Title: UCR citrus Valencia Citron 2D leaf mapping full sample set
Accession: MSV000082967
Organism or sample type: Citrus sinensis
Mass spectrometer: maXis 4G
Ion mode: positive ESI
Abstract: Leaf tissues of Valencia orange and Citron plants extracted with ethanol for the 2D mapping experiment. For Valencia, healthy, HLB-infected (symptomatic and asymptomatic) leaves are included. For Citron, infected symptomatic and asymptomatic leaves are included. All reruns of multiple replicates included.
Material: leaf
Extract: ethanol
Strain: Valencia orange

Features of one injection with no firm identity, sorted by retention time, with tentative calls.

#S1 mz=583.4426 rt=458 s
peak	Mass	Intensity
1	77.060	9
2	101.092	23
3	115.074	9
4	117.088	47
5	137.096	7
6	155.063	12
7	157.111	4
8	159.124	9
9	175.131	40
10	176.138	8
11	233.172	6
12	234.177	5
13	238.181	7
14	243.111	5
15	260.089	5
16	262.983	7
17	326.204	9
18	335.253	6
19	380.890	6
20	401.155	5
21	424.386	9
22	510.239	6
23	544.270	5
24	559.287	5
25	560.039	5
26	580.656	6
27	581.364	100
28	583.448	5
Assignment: Ion formula probably C30H63O10+. A better scan would help confirm this. Some main peaks are unassigned, so the spectrum may be mixed.

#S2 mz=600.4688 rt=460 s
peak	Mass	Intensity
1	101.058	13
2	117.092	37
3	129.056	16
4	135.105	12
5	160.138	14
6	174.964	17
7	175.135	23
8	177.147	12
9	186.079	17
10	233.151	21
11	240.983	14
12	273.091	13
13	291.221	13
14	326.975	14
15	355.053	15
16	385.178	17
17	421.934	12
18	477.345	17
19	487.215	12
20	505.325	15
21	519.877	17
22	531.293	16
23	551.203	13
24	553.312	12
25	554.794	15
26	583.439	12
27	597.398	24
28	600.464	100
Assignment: Ion formula probably C30H66NO10+. A better scan would help confirm this.

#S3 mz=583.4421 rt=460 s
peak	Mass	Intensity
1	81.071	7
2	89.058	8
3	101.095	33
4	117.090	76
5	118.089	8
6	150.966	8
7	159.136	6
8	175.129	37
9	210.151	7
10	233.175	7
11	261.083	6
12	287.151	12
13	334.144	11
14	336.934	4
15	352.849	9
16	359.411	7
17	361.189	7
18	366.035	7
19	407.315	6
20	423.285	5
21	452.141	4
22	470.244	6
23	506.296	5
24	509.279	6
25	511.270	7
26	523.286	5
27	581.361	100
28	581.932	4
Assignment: Ion formula C30H63O10+; adduct and structure open.

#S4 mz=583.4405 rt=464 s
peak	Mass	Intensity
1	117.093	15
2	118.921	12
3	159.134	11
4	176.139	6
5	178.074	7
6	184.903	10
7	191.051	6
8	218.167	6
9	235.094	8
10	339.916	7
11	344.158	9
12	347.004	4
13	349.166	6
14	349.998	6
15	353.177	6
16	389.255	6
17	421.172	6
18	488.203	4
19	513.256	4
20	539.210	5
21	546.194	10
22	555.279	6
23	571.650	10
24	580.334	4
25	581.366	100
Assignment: Ion formula probably C30H63O10+. Some main peaks are unassigned, so the spectrum may be mixed.

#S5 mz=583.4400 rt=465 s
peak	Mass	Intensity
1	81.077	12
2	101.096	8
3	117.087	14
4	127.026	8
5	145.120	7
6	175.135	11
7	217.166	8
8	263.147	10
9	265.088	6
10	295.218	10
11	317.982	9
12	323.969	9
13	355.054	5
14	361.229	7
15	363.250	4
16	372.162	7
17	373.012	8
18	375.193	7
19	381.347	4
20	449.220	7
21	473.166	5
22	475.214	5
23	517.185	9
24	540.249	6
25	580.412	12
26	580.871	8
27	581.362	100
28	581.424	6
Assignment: Ion formula probably C30H63O10+. A better scan would help confirm this. Some main peaks are unassigned, so the spectrum may be mixed.

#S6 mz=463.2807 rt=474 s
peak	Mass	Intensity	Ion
1	89.058	2
2	95.087	6	C7H11+
3	123.087	3
4	133.096	3
5	147.118	3
6	175.987	4
7	183.039	17
8	184.046	4
9	201.046	4
10	203.137	3
11	251.081	2
12	265.166	4
13	305.106	2
14	305.953	3
15	320.127	2
16	337.273	100	C21H37O3+
17	337.384	3
18	337.794	2
19	338.219	2
20	338.277	31
21	339.275	6
22	424.186	3
23	445.264	3
24	451.193	3
25	460.241	2
26	460.333	5
27	461.284	5
28	463.280	9	C23H44O7P+ (precursor)
Assignment: Tentatively CCCCCC=CCC=CCCCCCCCC(=O)OCC(O)COP(=O)(O)OCC or a related isomer (C23H43O7P, [M+H]+). A better scan would help confirm this.
Chance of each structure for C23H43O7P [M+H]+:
- CCCCCC=CCC=CCCCCCCCC(=O)OCC(O)COP(=O)(O)OCC, p=65%
- something else, p=35%

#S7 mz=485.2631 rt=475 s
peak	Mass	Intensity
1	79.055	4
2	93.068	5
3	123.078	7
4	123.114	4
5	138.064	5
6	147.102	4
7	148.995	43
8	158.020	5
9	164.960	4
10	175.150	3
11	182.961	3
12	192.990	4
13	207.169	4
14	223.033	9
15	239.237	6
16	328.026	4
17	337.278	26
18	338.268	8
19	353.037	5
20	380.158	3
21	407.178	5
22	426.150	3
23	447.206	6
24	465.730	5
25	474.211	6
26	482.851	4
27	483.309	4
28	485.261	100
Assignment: Ion formula probably C23H43NaO7P+. A better scan would help confirm this.

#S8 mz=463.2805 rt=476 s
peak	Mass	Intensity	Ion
1	81.069	3
2	183.040	11	C5H12O5P+
3	184.046	2
4	201.052	4
5	263.233	2
6	337.273	100	C21H37O3+
7	338.276	22
8	339.282	3
9	463.280	2	C23H44O7P+ (precursor)
Assignment: Tentatively CCCCCC=CCC=CCCCCCCCC(=O)OCC(O)COP(=O)(O)OCC or a related isomer (C23H43O7P, [M+H]+). Class: Glycerophospholipids.
Chance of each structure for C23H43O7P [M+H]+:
- CCCCCC=CCC=CCCCCCCCC(=O)OCC(O)COP(=O)(O)OCC, p=50%
- CCCCCC=CCC=CCCCCCCCC(=O)OCC(O)COP(=O)(OC)OC (in silico), p=4%
- CCCCCC=CCC=CCCCCCCCC(=O)OC(CO)COP(=O)(O)OCC (in silico), p=3%
- something else, p=43%

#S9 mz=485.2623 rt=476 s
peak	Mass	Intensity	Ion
1	83.082	6
2	95.083	28
3	123.117	6	C9H15+
4	133.075	6
5	137.132	7	C10H17+
6	138.964	9
7	148.996	28	C2H7NaO4P+
8	167.011	8
9	223.036	7
10	225.037	8
11	263.235	6
12	271.149	8
13	291.231	7
14	319.195	7
15	330.120	8
16	337.269	41	C19H38NaO3+
17	338.279	8
18	360.268	7
19	373.164	8
20	392.164	7
21	393.050	11
22	398.199	7
23	411.231	8
24	460.100	7
25	460.997	6
26	482.247	6
27	483.144	6
28	485.262	100	C23H43NaO7P+ (precursor)
Assignment: [M+Na]+ of C23H43O7P; probably CCCCCC=CCC=CCCCCCCCC(=O)OCC(O)COP(=O)(O)OCC or a near isomer.
Chance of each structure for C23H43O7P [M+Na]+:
- CCCCCC=CCC=CCCCCCCCC(=O)OCC(O)COP(=O)(O)OCC, p=71%
- something else, p=29%

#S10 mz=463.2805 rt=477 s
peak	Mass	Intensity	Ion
1	95.081	2
2	127.012	3
3	133.085	2
4	183.041	10	C5H12O5P+
5	201.051	5	C5H14O6P+
6	263.234	3
7	337.274	100	C21H37O3+
8	338.274	26
9	463.274	2
10	463.284	3	C23H44O7P+ (precursor)
Assignment: Tentatively CCCCCC=CCC=CCCCCCCCC(=O)OCC(O)COP(=O)(O)OCC or a related isomer (C23H43O7P, [M+H]+). Class: Glycerophospholipids.
Chance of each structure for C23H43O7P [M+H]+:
- CCCCCC=CCC=CCCCCCCCC(=O)OCC(O)COP(=O)(O)OCC, p=41%
- CCCCCC=CCC=CCCCCCCCC(=O)OC(CO)COP(=O)(O)OCC (in silico), p=5%
- something else, p=54%

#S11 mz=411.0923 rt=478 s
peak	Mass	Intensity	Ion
1	144.083	3
2	163.033	4
3	165.090	5
4	223.036	8
5	224.070	5	C14H10NO2+
6	228.051	4
7	241.009	4	C11H6NaO5+
8	269.991	4
9	317.021	3
10	348.153	6
11	354.067	3
12	411.094	100	C22H16N2NaO5+ (precursor)
Assignment: Ion formula probably C22H16N2NaO5+. A better scan would help confirm this.

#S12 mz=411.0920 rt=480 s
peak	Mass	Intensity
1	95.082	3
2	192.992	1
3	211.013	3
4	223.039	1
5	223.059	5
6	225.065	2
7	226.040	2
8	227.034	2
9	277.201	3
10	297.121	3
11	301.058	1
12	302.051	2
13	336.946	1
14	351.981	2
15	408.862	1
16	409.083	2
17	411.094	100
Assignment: Ion formula probably C22H16N2NaO5+. A better scan would help confirm this.

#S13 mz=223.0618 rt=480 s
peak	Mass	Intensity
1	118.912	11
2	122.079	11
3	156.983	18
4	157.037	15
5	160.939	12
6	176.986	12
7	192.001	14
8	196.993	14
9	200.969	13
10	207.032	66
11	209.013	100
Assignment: Reads as siloxane background ion. A better scan would help confirm this.

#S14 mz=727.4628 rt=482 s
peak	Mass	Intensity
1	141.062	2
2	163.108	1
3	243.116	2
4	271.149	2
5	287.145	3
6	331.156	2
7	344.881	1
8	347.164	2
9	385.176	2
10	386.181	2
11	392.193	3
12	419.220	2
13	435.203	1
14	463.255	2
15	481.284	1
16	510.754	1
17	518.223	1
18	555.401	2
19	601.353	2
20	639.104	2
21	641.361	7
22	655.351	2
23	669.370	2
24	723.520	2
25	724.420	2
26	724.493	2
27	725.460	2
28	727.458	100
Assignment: Ion formula C39H67O12+; adduct and structure open. A better scan would help confirm this.

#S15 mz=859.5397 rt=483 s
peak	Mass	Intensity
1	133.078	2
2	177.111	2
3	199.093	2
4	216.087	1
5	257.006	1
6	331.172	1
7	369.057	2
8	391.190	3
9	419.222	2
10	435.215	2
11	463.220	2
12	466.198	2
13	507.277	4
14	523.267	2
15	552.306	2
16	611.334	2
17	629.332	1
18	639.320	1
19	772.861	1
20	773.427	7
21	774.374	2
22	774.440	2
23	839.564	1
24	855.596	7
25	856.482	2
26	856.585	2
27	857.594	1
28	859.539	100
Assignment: No confident match or formula.

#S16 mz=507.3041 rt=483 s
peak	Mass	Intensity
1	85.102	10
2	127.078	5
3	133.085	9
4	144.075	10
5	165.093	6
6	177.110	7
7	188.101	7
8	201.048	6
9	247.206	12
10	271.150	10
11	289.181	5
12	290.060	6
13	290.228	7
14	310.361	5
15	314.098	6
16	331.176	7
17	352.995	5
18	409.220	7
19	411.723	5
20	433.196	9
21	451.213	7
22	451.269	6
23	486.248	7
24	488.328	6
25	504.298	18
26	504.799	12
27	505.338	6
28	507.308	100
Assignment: Low-mass fragments fit 144.075 C5H10N3O2+, 85.102 C6H13+.

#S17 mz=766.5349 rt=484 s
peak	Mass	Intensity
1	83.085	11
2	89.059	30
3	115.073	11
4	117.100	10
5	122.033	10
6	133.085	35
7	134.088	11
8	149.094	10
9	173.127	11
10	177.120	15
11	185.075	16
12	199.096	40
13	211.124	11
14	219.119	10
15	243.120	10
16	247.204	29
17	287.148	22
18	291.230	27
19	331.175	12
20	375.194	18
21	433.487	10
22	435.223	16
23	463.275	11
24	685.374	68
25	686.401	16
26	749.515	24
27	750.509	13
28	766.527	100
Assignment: Ion formula probably C39H76NO13+. A better scan would help confirm this.

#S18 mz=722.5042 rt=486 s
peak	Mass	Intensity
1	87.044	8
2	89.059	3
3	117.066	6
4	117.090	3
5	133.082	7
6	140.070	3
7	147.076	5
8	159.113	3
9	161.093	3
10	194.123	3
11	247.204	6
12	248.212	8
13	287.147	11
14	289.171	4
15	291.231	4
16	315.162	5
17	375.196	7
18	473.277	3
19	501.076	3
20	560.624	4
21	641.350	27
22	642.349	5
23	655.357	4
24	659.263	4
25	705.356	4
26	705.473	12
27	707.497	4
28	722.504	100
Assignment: Ion formula C37H72NO12+; adduct and structure open. A better scan would help confirm this.

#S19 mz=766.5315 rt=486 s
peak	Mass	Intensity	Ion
1	85.100	11	C6H13+
2	89.057	13
3	117.069	3	C9H9+
4	121.062	6
5	131.070	5	C6H11O3+
6	133.082	11
7	134.085	7
8	145.108	4
9	149.094	4
10	149.135	5
11	155.066	9
12	163.106	6
13	246.104	4
14	247.203	19	C17H27O+
15	289.215	4	C19H29O2+
16	291.232	19	C19H31O2+
17	317.235	5
18	419.227	11	C20H35O9+
19	507.278	5	C24H43O11+
20	523.277	4	C24H43O12+
21	685.374	27
22	686.392	12
23	705.480	4	C37H69O12+ (C2H7NO lost)
24	749.506	10	C39H73O13+ (NH3 lost)
25	749.611	4
26	750.514	9
27	763.517	4
28	766.527	100	C39H76NO13+ (precursor)
Assignment: Ion formula probably C39H76NO13+.
Chance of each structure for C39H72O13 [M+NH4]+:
- CCCCCCCCCc1ccc(OCCOCCOCCOCCOCCOCCOCCOCCOCCOCCOCCOCCO)cc1, p=15%
- CCCCCCC(C)(C)c1ccc(OCCOCCOCCOCCOCCOCCOCCOCCOCCOCCOCCOCCO)cc1, p=4%
- something else, p=81%
